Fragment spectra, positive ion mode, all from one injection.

Scan(spectrum_id="F1", selected_ion_mz=689.4338, peaks={110.0691: 98, 178.1322: (46, "C10H16N3+"), 183.1471: 105, 211.1425: (108, "C11H19N2O2+"), 223.1536: 391, 224.1568: 42, 229.1529: 999, 230.1559: 115, 251.1484: 459, 252.1519: 62, 342.2363: 35, 433.2911: 27, 439.2896: 221, 440.2950: 52, 461.2856: 154, 462.2876: 35, 552.3706: 29, 689.4329: (332, "C34H57N8O7+ precursor")})
Tentatively CC(C)CC(NC(=O)C1CCCN1C(=O)C(CC(C)C)NC(=O)C1CCCN1C(=O)C(CC(C)C)NC(=O)C(N)Cc1cnc[nH]1)C(=O)O or a related isomer (C34H56N8O7, [M+H]+). Eluted at 263 s.
Chance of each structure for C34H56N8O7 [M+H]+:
CC(C)CC(NC(=O)C1CCCN1C(=O)C(CC(C)C)NC(=O)C1CCCN1C(=O)C(CC(C)C)NC(=O)C(N)Cc1cnc[nH]1)C(=O)O 0.31
CC(C)CC(N)C(=O)NC(Cc1cnc[nH]1)C(=O)NC(CC(C)C)C(=O)N1CCCC1C(=O)NC(CC(C)C)C(=O)N1CCCC1C(=O)O 0.04
not listed 0.65

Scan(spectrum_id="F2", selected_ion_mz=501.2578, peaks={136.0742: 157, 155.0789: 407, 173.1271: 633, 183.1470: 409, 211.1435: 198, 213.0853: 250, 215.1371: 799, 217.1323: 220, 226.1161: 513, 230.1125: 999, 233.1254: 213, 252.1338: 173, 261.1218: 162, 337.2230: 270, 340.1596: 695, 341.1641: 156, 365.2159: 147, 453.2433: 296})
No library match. No formula scored well. Eluted at 269 s.

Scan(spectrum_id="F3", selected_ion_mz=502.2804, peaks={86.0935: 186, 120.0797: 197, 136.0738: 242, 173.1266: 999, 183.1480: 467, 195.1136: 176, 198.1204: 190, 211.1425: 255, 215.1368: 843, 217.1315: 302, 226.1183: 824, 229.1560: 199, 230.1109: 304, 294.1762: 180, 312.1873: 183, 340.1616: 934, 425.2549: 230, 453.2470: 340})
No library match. No formula scored well. Eluted at 273 s.

Scan(spectrum_id="F4", selected_ion_mz=1100.5792, peaks={230.1124: 124, 245.1271: (60, "C14H17N2O2+"), 263.1376: (47, "C14H19N2O3+"), 337.2224: 167, 360.1903: 50, 365.2173: 333, 366.2202: 62, 440.2497: 55, 577.3004: 51, 594.3241: 999, 595.3266: 300, 596.3309: 52, 609.3396: 131, 838.4471: 343, 839.4512: 157, 871.4711: 164, 872.4757: 84, 1100.5824: (887, "C55H78N11O13+ precursor")})
Ion formula C55H78N11O13+; adduct and structure open. Likely class: Carboxylic acids and derivatives. Eluted at 276 s.

Scan(spectrum_id="F5", selected_ion_mz=629.3653, peaks={120.0786: 78, 127.0845: 187, 155.0793: 484, 183.1474: (999, "C10H19N2O+"), 211.1420: (719, "C11H19N2O2+"), 212.1459: 98, 217.1324: (114, "C13H17N2O+"), 229.1533: (150, "C11H21N2O3+"), 231.1693: (154, "C11H23N2O3+"), 245.1261: (113, "C14H17N2O2+"), 284.1371: (192, "C16H18N3O2+"), 302.1477: (116, "C16H20N3O3+"), 328.2215: (988, "C16H30N3O4+"), 329.2238: 177, 371.2053: 77, 399.2003: (154, "C21H27N4O4+"), 512.2834: (79, "C27H38N5O5+ (C5H11NO2 lost)"), 629.3661: (155, "C32H49N6O7+ precursor")})
Tentatively CCC(C)C(NC(=O)C1CCCN1C(=O)C(Cc1ccccc1)NC(=O)C1CCCN1C(=O)CN)C(=O)NC(C(=O)O)C(C)C or a related isomer (C32H48N6O7, [M+H]+). Likely class: Polypeptides. Eluted at 279 s.
Chance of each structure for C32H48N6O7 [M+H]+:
CCC(C)C(NC(=O)C1CCCN1C(=O)C(Cc1ccccc1)NC(=O)C1CCCN1C(=O)CN)C(=O)NC(C(=O)O)C(C)C 0.42
CC(C)CC(NC(=O)C1CCCN1C(=O)C(Cc1ccccc1)NC(=O)C1CCCN1C(=O)CN)C(=O)NC(C(=O)O)C(C)C (in silico) 0.07
not listed 0.51

Scan(spectrum_id="F6", selected_ion_mz=790.4132, peaks={136.0737: 70, 155.0788: 94, 217.1296: 62, 229.1534: (655, "C11H21N2O3+"), 230.1575: 102, 233.1256: 187, 245.1259: 113, 261.1223: (225, "C14H17N2O3+"), 286.1740: 281, 350.2155: 50, 383.2273: 999, 384.2315: 158, 408.1897: 114, 530.2944: 172, 531.2979: 53, 562.2657: (70, "C30H36N5O6+"), 627.3461: 87, 790.4121: (980, "C41H56N7O9+ precursor")})
Likely CCC(C)C(NC(=O)C1CCCN1C(=O)CNC(=O)C1CCCN1C(=O)C(Cc1ccccc1)NC(=O)C1CCCN1C(=O)C(N)Cc1ccc(O)cc1)C(=O)O or a close isomer (C41H55N7O9, [M+H]+). Eluted at 284 s.
Chance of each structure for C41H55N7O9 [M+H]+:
CCC(C)C(NC(=O)C1CCCN1C(=O)CNC(=O)C1CCCN1C(=O)C(Cc1ccccc1)NC(=O)C1CCCN1C(=O)C(N)Cc1ccc(O)cc1)C(=O)O 0.71
not listed 0.29

Scan(spectrum_id="F7", selected_ion_mz=586.3100, peaks={136.0742: (481, "C8H10NO+"), 155.0789: 433, 183.1471: 742, 204.0951: (343, "C7H14N3O4+"), 212.1021: (613, "C9H14N3O3+"), 217.1325: (437, "C13H17N2O+"), 229.1525: (236, "C11H21N2O3+"), 230.1128: (207, "C9H16N3O4+"), 235.1406: 460, 245.1258: 270, 252.1317: (351, "C12H18N3O3+"), 263.1373: (349, "C14H19N2O3+"), 284.1230: (534, "C12H18N3O5+"), 301.1488: 999, 302.1427: 212, 337.2211: 898, 365.2168: 548, 399.2007: (280, "C20H31O8+ (C6H13N5O2 lost)")})
Best ion formula, uncertain: C26H44N5O10+. The call may need more than this one scan. Eluted at 285 s.

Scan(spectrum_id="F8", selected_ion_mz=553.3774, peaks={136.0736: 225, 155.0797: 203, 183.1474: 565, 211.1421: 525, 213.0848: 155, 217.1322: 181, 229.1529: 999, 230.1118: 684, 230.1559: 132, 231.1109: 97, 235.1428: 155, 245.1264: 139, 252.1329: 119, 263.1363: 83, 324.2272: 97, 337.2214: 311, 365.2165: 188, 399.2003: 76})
Likely formula C28H49N5O6 ([M+H]+, ion C28H50N5O6+). The selected precursor is its M+1 isotope peak. Eluted at 285 s.

Scan(spectrum_id="F9", selected_ion_mz=871.4940, peaks={213.1569: 84, 217.1323: (144, "C13H17N2O+"), 227.1010: 181, 245.1261: 126, 284.1963: (72, "C14H26N3O3+"), 316.1634: (79, "C17H22N3O3+"), 344.1806: 999, 345.1838: 154, 381.2483: 50, 471.2257: 55, 491.2495: 76, 500.3229: 57, 528.3141: 109, 588.3032: 522, 589.3041: 163, 659.3403: 177, 660.3422: 70, 871.4928: (281, "C43H67N8O11+ precursor")})
Likely formula C43H66N8O11 ([M+H]+, ion C43H67N8O11+). Eluted at 287 s.

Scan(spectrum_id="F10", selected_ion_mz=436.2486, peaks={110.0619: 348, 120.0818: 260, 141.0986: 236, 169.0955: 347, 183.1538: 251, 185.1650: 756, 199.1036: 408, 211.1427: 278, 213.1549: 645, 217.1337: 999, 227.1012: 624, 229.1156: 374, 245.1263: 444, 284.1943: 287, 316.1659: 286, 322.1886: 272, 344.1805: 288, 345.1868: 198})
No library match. No formula scored well. Neutral losses: C3H9NO2 to 345.1868. Eluted at 287 s.

Scan(spectrum_id="F11", selected_ion_mz=651.3361, peaks={167.0797: (105, "C8H11N2O2+"), 183.1481: (46, "C10H19N2O+"), 184.1057: 93, 195.0756: (82, "C9H11N2O3+"), 212.1014: (372, "C9H14N3O3+"), 213.1030: 40, 229.1531: (999, "C11H21N2O3+"), 230.1137: 53, 230.1567: 119, 264.1325: (43, "C13H18N3O3+"), 284.1214: 39, 309.1447: 141, 310.1483: 36, 326.1686: 38, 343.1965: 52, 423.2252: 42, 440.2504: 200, 441.2526: 45})
Likely formula C30H46N6O10 ([M+H]+, ion C30H47N6O10+). This scan alone may not settle the call. Eluted at 288 s.

Scan(spectrum_id="F12", selected_ion_mz=960.5190, peaks={213.1220: (102, "C10H17N2O3+"), 217.1312: 84, 229.1540: (44, "C11H21N2O3+"), 244.1266: 47, 245.1255: 124, 263.1364: 56, 300.1898: 115, 337.2209: 73, 357.2087: 46, 360.1897: 47, 365.2156: 98, 399.1987: 54, 454.2645: 999, 455.2661: 216, 601.3280: 40, 698.3855: 335, 699.3883: 138, 960.5184: (482, "C49H70N9O11+ precursor")})
Likely formula C49H69N9O11 ([M+H]+, ion C49H70N9O11+). Eluted at 290 s.

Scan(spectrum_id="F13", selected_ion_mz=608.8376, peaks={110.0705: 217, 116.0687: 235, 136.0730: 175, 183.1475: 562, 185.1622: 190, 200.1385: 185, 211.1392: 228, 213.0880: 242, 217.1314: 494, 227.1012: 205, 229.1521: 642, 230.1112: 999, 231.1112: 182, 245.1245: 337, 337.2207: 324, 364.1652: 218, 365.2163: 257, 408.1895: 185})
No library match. No formula scored well. Small ions: 116.0687 C5H10NO2+. Eluted at 292 s.

Scan(spectrum_id="F14", selected_ion_mz=671.4117, peaks={120.0795: (49, "C8H10N+"), 169.1320: (42, "C9H17N2O+"), 171.1462: 48, 195.1109: (46, "C10H15N2O2+"), 217.1315: (105, "C13H17N2O+"), 226.1174: (57, "C10H16N3O3+"), 229.1526: (127, "C11H21N2O3+"), 230.1112: (47, "C9H16N3O4+"), 233.1259: 39, 245.1275: (101, "C14H17N2O2+"), 263.1386: (43, "C14H19N2O3+"), 279.1703: (53, "C15H23N2O3+"), 342.1780: 57, 360.1893: (99, "C19H26N3O4+"), 376.2224: 185, 428.2109: (43, "C18H30N5O7+"), 473.2744: (999, "C25H37N4O5+ (C10H18N2O2 lost)"), 474.2768: 275})
Tentatively CC(C)CC(NC(=O)C(Cc1ccccc1)NC(=O)C1CCCN1C(=O)C1CCCN1C(=O)C(NC(=O)C(N)C(C)C)C(C)C)C(=O)O or a related isomer (C35H54N6O7, [M+H]+). Likely class: Polypeptides. Eluted at 294 s.
Chance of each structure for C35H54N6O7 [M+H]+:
CC(C)CC(NC(=O)C(Cc1ccccc1)NC(=O)C1CCCN1C(=O)C1CCCN1C(=O)C(NC(=O)C(N)C(C)C)C(C)C)C(=O)O 0.55
CCC(C)C(NC(=O)C(Cc1ccccc1)NC(=O)C1CCCN1C(=O)C1CCCN1C(=O)C(NC(=O)C(N)C(C)C)C(C)C)C(=O)O (in silico) 0.05
not listed 0.40

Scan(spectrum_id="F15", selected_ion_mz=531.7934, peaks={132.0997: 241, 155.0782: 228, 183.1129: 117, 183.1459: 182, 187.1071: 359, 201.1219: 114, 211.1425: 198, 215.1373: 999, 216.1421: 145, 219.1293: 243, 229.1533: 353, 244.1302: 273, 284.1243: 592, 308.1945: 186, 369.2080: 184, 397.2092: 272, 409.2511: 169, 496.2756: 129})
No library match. No formula scored well. Eluted at 294 s.

Scan(spectrum_id="F16", selected_ion_mz=889.4828, peaks={217.1320: (87, "C13H17N2O+"), 229.1530: (243, "C11H21N2O3+"), 230.1561: 28, 235.1424: 35, 245.1269: (91, "C14H17N2O2+"), 263.1376: (76, "C14H19N2O3+"), 286.1746: 101, 360.1906: 73, 383.2272: 999, 384.2304: 197, 399.2016: 53, 507.2596: 28, 530.2971: 43, 627.3491: 389, 628.3522: 133, 661.3334: 28, 790.4140: 31, 889.4819: (294, "C46H65N8O10+ precursor")})
Tentatively CCC(C)C(NC(=O)C1CCCN1C(=O)CNC(=O)C1CCCN1C(=O)C(Cc1ccccc1)NC(=O)C1CCCN1C(=O)C(Cc1ccc(O)cc1)NC(=O)C(N)C(C)C)C(=O)O or a related isomer (C46H64N8O10, [M+H]+). Likely class: Carboxylic acids and derivatives. Eluted at 295 s.
Chance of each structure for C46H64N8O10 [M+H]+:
CCC(C)C(NC(=O)C1CCCN1C(=O)CNC(=O)C1CCCN1C(=O)C(Cc1ccccc1)NC(=O)C1CCCN1C(=O)C(Cc1ccc(O)cc1)NC(=O)C(N)C(C)C)C(=O)O 0.38
not listed 0.62

Scan(spectrum_id="F17", selected_ion_mz=643.3817, peaks={127.0845: 234, 155.0788: 620, 183.1474: (999, "C10H19N2O+"), 211.1428: (787, "C11H19N2O2+"), 217.1310: 337, 229.1524: (357, "C11H21N2O3+"), 230.1097: 294, 244.1261: 345, 245.1243: (337, "C9H17N4O4+"), 245.1840: (161, "C12H25N2O3+"), 284.1374: (225, "C16H18N3O2+"), 302.1478: (187, "C16H20N3O3+"), 342.2377: (853, "C17H32N3O4+"), 343.2423: 177, 399.2034: (238, "C21H27N4O4+"), 484.2894: 118, 512.2858: 128, 643.3792: (208, "C33H51N6O7+ precursor")})
Tentatively CCC(C)C(NC(=O)C1CCCN1C(=O)C(Cc1ccccc1)NC(=O)C1CCCN1C(=O)CN)C(=O)NC(CC(C)C)C(=O)O or a related isomer (C33H50N6O7, [M+H]+). Likely class: Polypeptides. Eluted at 301 s.
Chance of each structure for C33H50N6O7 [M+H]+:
CCC(C)C(NC(=O)C(NC(=O)C1CCCN1C(=O)C(Cc1ccccc1)NC(=O)C1CCCN1C(=O)CN)C(C)CC)C(=O)O 0.09
CCC(C)C(NC(=O)C1CCCN1C(=O)C(Cc1ccccc1)NC(=O)C1CCCN1C(=O)CN)C(=O)NC(CC(C)C)C(=O)O 0.03
not listed 0.88

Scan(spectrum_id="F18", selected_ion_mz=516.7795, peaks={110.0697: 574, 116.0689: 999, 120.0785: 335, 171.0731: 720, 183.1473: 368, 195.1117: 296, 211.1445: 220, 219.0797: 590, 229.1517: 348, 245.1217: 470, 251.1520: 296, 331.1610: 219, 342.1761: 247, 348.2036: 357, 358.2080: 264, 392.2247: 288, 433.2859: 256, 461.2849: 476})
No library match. No formula scored well. Small ions: 116.0689 C5H10NO2+. Eluted at 304 s.

Scan(spectrum_id="F19", selected_ion_mz=742.4501, peaks={155.0795: 483, 183.1473: (807, "C10H19N2O+"), 211.1440: (999, "C11H19N2O2+"), 230.1135: 238, 231.1683: (461, "C11H23N2O3+"), 244.1269: (262, "C10H18N3O4+"), 245.1261: (208, "C14H17N2O2+"), 284.1382: (274, "C16H18N3O2+"), 302.1492: (236, "C16H20N3O3+"), 324.2269: (591, "C17H30N3O3+"), 399.2006: 212, 441.3050: (926, "C22H41N4O5+"), 442.3116: 276, 484.2897: 289, 512.2849: (323, "C27H38N5O5+"), 597.3701: 223, 625.3702: 388, 742.4461: (674, "C38H60N7O8+ precursor")})
Tentatively CCC(C)C(NC(=O)C(NC(=O)C1CCCN1C(=O)C(Cc1ccccc1)NC(=O)C1CCCN1C(=O)CN)C(C)CC)C(=O)NC(C(=O)O)C(C)C or a related isomer (C38H59N7O8, [M+H]+). Likely class: Polypeptides. Eluted at 312 s.
Chance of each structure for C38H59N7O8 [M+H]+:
CCC(C)C(NC(=O)C(NC(=O)C1CCCN1C(=O)C(Cc1ccccc1)NC(=O)C1CCCN1C(=O)CN)C(C)CC)C(=O)NC(C(=O)O)C(C)C 0.42
CCC(C)C(NC(=O)C1CCCN1C(=O)C(Cc1ccccc1)NC(=O)C1CCCN1C(=O)CN)C(=O)NC(CC(C)C)C(=O)NC(C(=O)O)C(C)C 0.12
not listed 0.46

Scan(spectrum_id="F20", selected_ion_mz=682.3762, peaks={120.0775: 65, 147.0741: 304, 169.1296: 77, 183.1483: (232, "C10H19N2O+"), 215.1405: 66, 217.1308: 126, 226.1154: 70, 226.1549: (204, "C11H20N3O2+"), 227.1005: (90, "C10H15N2O4+"), 229.1542: (264, "C11H21N2O3+"), 230.1118: 58, 244.1274: 999, 245.1263: (188, "C14H17N2O2+"), 310.2144: (59, "C21H28NO+"), 340.1287: 74, 409.2458: 93, 634.4218: 63, 680.2860: 64})
Best ion formula, uncertain: C31H52N7O10+. Eluted at 313 s.

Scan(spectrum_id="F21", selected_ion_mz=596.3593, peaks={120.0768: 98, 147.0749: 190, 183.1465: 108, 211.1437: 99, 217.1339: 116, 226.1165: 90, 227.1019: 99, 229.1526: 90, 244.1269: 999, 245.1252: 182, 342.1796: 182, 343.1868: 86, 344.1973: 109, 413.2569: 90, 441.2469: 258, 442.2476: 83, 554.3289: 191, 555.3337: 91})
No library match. No formula scored well. Small ions: 147.0749 C5H11N2O3+. Eluted at 314 s.

Scan(spectrum_id="F22", selected_ion_mz=769.3517, peaks={86.0934: 18, 197.1311: (18, "C15H17+"), 211.1387: (18, "C6H19N4O4+"), 215.1382: 18, 217.1292: 21, 226.1183: 29, 229.1558: 44, 230.1105: 30, 233.1278: 40, 244.1258: 26, 340.1584: 19, 398.1676: 30, 453.2472: 19, 473.2787: 21, 626.2985: 41, 672.2998: 97, 673.3049: 41, 769.3497: 999})
Likely formula C39H50N6O9 ([M+Na]+, ion C39H50N6NaO9+). This ion alone may not settle the call. Eluted at 317 s.

Scan(spectrum_id="F23", selected_ion_mz=753.4438, peaks={183.1471: 131, 197.1304: (74, "C15H17+"), 211.1432: (154, "C11H19N2O2+"), 227.0993: 70, 229.1514: 205, 230.1053: 82, 230.1634: (84, "C14H20N3+"), 244.1336: 90, 245.1258: 89, 263.1348: 605, 296.1965: (98, "C15H26N3O3+"), 360.1951: 999, 361.1940: 191, 622.0060: 67, 638.3268: 73, 639.3342: (66, "C29H47N6O10+ (C6H14N2 lost)"), 751.3704: 70, 751.4274: 88})
Best ion formula, uncertain: C35H61N8O10+. The call may need more than this one scan. Eluted at 327 s.

Scan(spectrum_id="F24", selected_ion_mz=636.3546, peaks={120.0776: 754, 166.0629: (218, "C12H8N+"), 166.0841: (617, "C9H12NO2+"), 171.1431: 301, 195.1087: 248, 199.1067: 261, 199.1453: 296, 217.1322: 300, 227.1041: (957, "C15H15O2+"), 229.1549: 313, 245.1263: 449, 326.1762: (286, "C20H24NO3+"), 342.1825: (563, "C24H24NO+"), 358.2119: 225, 455.2579: (576, "C24H39O8+ (C6H15NO5 lost)"), 491.2556: 318, 583.3280: (999, "C27H51O13+ (C3H3N lost)"), 584.3337: 461})
Best ion formula, uncertain: C30H54NO13+. The call may need more than this one scan. Eluted at 330 s.

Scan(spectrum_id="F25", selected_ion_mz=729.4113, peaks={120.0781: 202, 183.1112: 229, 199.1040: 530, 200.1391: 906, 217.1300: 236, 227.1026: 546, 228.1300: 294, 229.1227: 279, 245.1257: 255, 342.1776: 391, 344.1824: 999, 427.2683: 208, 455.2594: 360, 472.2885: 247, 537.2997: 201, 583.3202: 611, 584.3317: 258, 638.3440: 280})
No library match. No formula scored well. Neutral losses: C3H9NO2 to 638.3440. Eluted at 344 s.

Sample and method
Sample origin: Staphylococcus aureus
MS platform: impact
Sample metadata: method: positive polarity, MS2; time: 2.5 h; medium: CA-MHB; strain: LAC
Study: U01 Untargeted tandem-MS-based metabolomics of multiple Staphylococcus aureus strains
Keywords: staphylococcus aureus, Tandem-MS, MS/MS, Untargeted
